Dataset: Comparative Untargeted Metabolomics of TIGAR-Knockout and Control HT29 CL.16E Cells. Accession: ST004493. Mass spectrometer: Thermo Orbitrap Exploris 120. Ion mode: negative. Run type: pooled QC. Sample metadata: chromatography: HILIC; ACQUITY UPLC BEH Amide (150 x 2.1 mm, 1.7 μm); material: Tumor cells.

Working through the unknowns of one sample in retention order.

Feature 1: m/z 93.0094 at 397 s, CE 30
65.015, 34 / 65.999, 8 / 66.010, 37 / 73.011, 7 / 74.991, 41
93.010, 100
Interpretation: C4HN2O-; most likely C4H2N2O as [M-H]-. No structure assigned. The spectrum may be mixed.

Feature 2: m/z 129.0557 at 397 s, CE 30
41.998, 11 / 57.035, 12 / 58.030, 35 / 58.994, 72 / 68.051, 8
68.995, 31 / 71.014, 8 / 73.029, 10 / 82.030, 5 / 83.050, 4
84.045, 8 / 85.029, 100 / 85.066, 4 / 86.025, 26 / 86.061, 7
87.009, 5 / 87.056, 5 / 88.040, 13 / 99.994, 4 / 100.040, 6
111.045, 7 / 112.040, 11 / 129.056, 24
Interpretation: Ion formula C6H9O3-; adduct and structure open. The spectrum may be mixed.

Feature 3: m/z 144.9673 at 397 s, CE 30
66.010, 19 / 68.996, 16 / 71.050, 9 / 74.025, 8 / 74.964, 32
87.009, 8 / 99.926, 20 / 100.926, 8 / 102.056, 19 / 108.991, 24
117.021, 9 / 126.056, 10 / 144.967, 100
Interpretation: [M-H]- of C3H2ClF3O, probably 3-chloro-1,1,1-trifluoropropan-2-one, O=C(CCl)C(F)(F)F.

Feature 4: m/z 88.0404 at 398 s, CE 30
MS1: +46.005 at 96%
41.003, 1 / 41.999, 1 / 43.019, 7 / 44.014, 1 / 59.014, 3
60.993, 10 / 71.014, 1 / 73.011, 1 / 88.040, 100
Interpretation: Precursor loses NH3 to 71.014, CH3NO to 43.019. By mass alone: 71.014 C3H3O2-, 59.014 C2H3O2-, 43.019 C2H3O-, 41.003 C2HO-.

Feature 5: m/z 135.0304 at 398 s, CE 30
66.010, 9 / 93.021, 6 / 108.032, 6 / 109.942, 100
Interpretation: Ion formula C4H7O5-; adduct and structure open. Much of the strong signal is not assigned to this ion. The spectrum may be mixed.

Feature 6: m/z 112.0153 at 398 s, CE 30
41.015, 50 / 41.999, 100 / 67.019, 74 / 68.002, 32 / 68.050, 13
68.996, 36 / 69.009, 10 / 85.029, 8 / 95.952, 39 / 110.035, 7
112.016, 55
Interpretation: C3H2N3O2-; most likely C3H3N3O2 as [M-H]-. No structure assigned. (p = 0.86) The spectrum may be mixed.
Structure candidates for C3H3N3O2 [M-H]-, most likely first: 2-amino-1H-imidazole-4,5-dione, NC1=NC(=O)C(=O)N1 (0.18); 1H-1,3,5-triazine-2,4-dione, O=c1nc[nH]c(=O)[nH]1 (0.10); 2H-1,2,4-triazine-3,5-dione, O=c1cn[nH]c(=O)[nH]1 (0.06); none of these (0.66)
Fragment ions: 41.999 CNO- (loss of C2H2N2O); 68.002 C2N2O-•; 69.009 C2HN2O- (loss of HNCO); 112.016 C3H2N3O2- precursor

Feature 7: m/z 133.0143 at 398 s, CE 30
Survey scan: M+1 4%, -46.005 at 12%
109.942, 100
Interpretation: Tentative composition C4H5O5-. Much of the strong signal is not assigned to this ion.

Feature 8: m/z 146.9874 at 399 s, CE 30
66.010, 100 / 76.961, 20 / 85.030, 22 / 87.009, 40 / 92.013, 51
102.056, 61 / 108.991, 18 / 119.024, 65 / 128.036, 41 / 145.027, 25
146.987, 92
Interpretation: By mass alone: 87.009 C3H3O3-. The spectrum may be mixed.

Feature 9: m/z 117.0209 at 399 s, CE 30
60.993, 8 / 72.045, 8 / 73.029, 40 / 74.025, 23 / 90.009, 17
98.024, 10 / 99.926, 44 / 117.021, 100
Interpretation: Precursor loses HCN to 90.009. By mass alone: 73.029 C3H5O2-. The spectrum may be mixed.

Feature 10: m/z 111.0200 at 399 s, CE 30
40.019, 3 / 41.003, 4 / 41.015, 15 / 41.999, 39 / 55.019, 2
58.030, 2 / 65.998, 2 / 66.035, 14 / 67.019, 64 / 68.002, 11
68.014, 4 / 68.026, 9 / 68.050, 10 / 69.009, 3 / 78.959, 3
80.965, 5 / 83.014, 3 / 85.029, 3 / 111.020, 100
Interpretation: C4H3N2O2-; most likely C4H4N2O2 as [M-H]-. No structure assigned. The spectrum may be mixed.

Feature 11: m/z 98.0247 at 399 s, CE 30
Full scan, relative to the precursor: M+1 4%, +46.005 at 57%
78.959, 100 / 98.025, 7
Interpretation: Tentative composition C4H4NO2-.

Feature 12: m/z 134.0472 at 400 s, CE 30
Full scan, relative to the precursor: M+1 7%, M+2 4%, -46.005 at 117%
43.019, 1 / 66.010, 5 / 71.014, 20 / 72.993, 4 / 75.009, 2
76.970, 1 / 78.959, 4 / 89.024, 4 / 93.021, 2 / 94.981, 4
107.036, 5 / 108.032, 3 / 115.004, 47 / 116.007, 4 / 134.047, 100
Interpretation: Ion formula C5H4N5-; adduct and structure open.

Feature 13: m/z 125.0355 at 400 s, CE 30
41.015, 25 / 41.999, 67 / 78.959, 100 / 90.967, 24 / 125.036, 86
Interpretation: Ion formula C5H5N2O2-; adduct and structure open. The spectrum may be mixed.

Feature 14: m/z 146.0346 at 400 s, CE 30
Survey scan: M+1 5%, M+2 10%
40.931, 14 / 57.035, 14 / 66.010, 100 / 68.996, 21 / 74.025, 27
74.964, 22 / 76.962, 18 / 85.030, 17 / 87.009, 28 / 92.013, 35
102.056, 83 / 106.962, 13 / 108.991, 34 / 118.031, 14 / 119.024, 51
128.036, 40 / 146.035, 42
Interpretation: Precursor loses HCN to 119.024. By mass alone: 87.009 C3H3O3-, 85.030 C4H5O2-, 74.025 C2H4NO2-.

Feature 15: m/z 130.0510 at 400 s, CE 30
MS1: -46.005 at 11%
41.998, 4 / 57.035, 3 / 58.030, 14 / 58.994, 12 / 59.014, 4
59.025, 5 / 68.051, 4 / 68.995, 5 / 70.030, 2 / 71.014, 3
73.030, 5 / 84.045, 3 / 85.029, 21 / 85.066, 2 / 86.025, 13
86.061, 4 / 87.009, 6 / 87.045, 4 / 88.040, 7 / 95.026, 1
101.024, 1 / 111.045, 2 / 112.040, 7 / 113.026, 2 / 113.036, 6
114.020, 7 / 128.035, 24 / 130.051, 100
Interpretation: Ion formula C5H8NO3-; adduct and structure open. (p = 1.00).
Fragment ions: 41.998 CNO- (loss of C4H8O2); 57.035 C3H5O- (loss of C2H3NO2); 58.030 C2H4NO- (loss of C3H4O2); 59.014 C2H3O2- (loss of C3H5NO); 68.051 C4H6N- (loss of CH2O3); 70.030 C3H4NO- (loss of C2H4O2); 71.014 C3H3O2- (loss of C2H5NO); 73.030 C3H5O2- (loss of C2H3NO); 84.045 C4H6NO- (loss of CH2O2); 85.029 C4H5O2- (loss of CH3NO); 86.025 C3H4NO2- (loss of C2H4O); 86.061 C4H8NO- (loss of CO2); 87.009 C3H3O3- (loss of C2H5N); 87.045 C4H7O2- (loss of HNCO); 88.040 C3H6NO2- (loss of C2H2O); 101.024 C4H5O3- (loss of CH3N); 112.040 C5H6NO2- (loss of H2O); 114.020 C4H4NO3- (loss of CH4); 130.051 C5H8NO3- precursor

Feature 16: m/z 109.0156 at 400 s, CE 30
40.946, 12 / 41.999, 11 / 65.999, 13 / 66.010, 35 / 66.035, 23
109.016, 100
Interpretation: Ion formula C3HN4O-; adduct and structure open.

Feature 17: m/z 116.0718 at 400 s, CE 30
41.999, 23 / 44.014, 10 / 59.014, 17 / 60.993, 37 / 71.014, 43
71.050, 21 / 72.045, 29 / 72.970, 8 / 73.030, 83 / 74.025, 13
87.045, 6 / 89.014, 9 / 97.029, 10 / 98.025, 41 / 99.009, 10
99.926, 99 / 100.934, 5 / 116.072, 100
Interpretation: C5H10NO2-; most likely C5H11NO2 as [M-H]-. No structure assigned. (p = 0.95) The spectrum may be mixed.
Fragment ions: 41.999 CNO- (loss of C4H10O); 44.014 CH2NO- (loss of C4H8O); 59.014 C2H3O2- (loss of C3H7N); 71.014 C3H3O2- (loss of C2H7N); 71.050 C4H7O- (loss of CH3NO); 72.045 C3H6NO- (loss of C2H4O); 73.030 C3H5O2- (loss of C2H5N); 74.025 C2H4NO2- (loss of C3H6); 87.045 C4H7O2- (loss of CH3N); 116.072 C5H10NO2- precursor

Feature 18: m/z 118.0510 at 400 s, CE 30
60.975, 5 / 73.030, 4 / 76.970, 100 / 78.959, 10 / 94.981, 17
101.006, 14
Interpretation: Tentative composition C4H8NO3-. Much of the strong signal is not assigned to this ion. The spectrum may be mixed.

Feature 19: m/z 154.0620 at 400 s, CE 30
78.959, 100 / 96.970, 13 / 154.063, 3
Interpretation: Ion formula C6H8N3O2-; adduct and structure open. A better scan would help confirm this. Much of the strong signal is not assigned to this ion. The spectrum may be mixed.
